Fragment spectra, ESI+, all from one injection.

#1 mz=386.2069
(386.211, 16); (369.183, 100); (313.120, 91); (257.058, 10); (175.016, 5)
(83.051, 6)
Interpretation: Ion formula probably C19H33NO5P+. Estimated probability 0.57. Observed at 47 s.
Peak formulas, by exact mass: m/z 386.211 precursor | m/z 369.183 C19H30O5P+ (loss of NH3) | m/z 313.120 C15H22O5P+ (loss of C4H11N) | m/z 257.058 C11H14O5P+ | m/z 175.016 C6H8O4P+

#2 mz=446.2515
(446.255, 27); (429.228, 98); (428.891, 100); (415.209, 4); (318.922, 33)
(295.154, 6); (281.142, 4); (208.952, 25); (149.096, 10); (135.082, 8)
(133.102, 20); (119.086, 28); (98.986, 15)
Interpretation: Small ions: 133.102 C10H13+, 119.086 C9H11+. Observed at 48 s.

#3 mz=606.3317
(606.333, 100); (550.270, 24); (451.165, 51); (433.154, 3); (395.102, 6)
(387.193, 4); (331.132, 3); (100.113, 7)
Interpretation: Neutral losses: C4H8 to 550.270. Small ions: 100.113 C6H14N+. Tentative formulas, best first: C29H52NO10S+ 0.25. Observed at 51 s.

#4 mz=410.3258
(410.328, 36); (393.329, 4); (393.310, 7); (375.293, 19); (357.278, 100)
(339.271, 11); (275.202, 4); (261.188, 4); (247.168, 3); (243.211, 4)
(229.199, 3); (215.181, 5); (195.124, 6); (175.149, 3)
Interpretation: [M+NH4]+ of C24H40O4; probably Deoxycholic acid, CC(CCC(=O)O)C1CCC2C3CCC4CC(O)CCC4(C)C3CC(O)C12C or a near isomer. Class: Steroids and steroid derivatives. A better scan would help confirm this. Estimated probability 0.70. Observed at 41 s.
Structure candidates for C24H40O4 [M+NH4]+, most likely first: Deoxycholic acid, CC(CCC(=O)O)C1CCC2C3CCC4CC(O)CCC4(C)C3CC(O)C12C: 30% | ChenoDeoxyCholic acid, CC(CCC(=O)O)C1CCC2C3C(O)CC4CC(O)CCC4(C)C3CCC12C: 6% | Hyodeoxycholic acid, CC(CCC(=O)O)C1CCC2C3CC(O)C4CC(O)CCC4(C)C3CCC12C: 6% | CC(CCC(=O)O)C1CCC2C3CCC4CC(O)CCC4(C)C3C(O)CC12C: 4% | 1beta,3alpha-Dihydroxy-5beta-cholan-24-oic Acid, CC(CCC(=O)O)C1CCC2C3CCC4CC(O)CC(O)C4(C)C3CCC12C: 3% | other: 51%
Peak formulas, by exact mass: m/z 410.328 precursor | m/z 357.278 C24H37O2+ (loss of 2 H2O + NH3)

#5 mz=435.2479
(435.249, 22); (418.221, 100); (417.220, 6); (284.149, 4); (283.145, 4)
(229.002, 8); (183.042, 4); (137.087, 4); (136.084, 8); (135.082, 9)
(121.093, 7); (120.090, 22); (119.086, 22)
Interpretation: Neutral losses: NH3 to 418.221. Small ions: 119.086 C9H11+. Observed at 37 s.

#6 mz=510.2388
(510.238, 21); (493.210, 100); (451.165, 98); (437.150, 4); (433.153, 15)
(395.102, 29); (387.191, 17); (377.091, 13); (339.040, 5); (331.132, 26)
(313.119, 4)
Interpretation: Ion C22H42NO8P2+, likely [M+NH4]+ of C22H38O8P2; structure open. A better scan would help confirm this. Estimated probability 0.77. Observed at 46 s.
Peak formulas, by exact mass: m/z 510.238 precursor | m/z 493.210 C22H39O8P2+ (loss of NH3) | m/z 451.165 C19H33O8P2+ (loss of C3H9N) | m/z 433.153 C19H31O7P2+ (loss of C3H11NO) | m/z 395.102 C15H25O8P2+ | m/z 339.040 C11H17O8P2+ | m/z 313.119 C15H22O5P+

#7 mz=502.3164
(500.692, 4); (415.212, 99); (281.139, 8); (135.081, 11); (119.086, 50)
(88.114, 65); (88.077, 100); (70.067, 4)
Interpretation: Small ions: 135.081 C9H11O+, 119.086 C9H11+. Observed at 40 s.

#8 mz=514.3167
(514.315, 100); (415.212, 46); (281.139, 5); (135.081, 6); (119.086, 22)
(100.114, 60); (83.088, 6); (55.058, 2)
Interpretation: Small ions: 135.081 C9H11O+, 119.086 C9H11+. Observed at 50 s.

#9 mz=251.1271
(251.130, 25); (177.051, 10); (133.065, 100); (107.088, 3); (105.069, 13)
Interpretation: Ion C14H19O4+, likely [M+H]+ of C14H18O4; structure open. Estimated probability 0.81. Observed at 54 s.
Peak formulas, by exact mass: m/z 251.130 precursor | m/z 133.065 C9H9O+ | m/z 105.069 C8H9+

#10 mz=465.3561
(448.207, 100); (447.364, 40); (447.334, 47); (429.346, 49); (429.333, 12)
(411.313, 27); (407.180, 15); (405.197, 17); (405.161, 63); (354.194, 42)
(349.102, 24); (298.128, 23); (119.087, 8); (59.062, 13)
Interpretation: Ion formula probably C28H49O5+. A better scan would help confirm this. Observed at 52 s.

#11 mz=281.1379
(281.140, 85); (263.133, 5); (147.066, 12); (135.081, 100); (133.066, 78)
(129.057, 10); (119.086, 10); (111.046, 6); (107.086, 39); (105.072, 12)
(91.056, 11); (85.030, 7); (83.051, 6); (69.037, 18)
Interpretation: Neutral losses: C6H10O4 to 135.081. Small ions: 135.081 C9H11O+, 119.086 C9H11+, 107.086 C8H11+. Observed at 44 s.

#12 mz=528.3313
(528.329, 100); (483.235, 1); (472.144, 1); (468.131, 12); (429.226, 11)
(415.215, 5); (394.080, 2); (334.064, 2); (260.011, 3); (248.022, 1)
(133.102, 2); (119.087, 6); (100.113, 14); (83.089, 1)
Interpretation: No confident match or formula. Observed at 51 s.

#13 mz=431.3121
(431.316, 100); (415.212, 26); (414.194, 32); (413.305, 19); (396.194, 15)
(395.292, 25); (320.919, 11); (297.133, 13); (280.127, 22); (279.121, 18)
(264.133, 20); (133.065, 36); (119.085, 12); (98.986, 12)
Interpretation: Neutral losses: 2 H2O to 395.292. Small ions: 119.085 C9H11+. Observed at 45 s.

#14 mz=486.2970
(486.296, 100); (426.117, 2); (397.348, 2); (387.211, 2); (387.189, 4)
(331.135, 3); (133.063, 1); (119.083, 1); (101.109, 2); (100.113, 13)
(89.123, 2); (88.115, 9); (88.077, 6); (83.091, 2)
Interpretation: Small ions: 100.113 C6H14N+. Observed at 50 s.

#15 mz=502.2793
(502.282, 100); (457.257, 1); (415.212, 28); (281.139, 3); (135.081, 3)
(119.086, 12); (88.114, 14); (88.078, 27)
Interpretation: Small ions: 135.081 C9H11O+, 119.086 C9H11+. Observed at 50 s.

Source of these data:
Run type: pooled QC
Method: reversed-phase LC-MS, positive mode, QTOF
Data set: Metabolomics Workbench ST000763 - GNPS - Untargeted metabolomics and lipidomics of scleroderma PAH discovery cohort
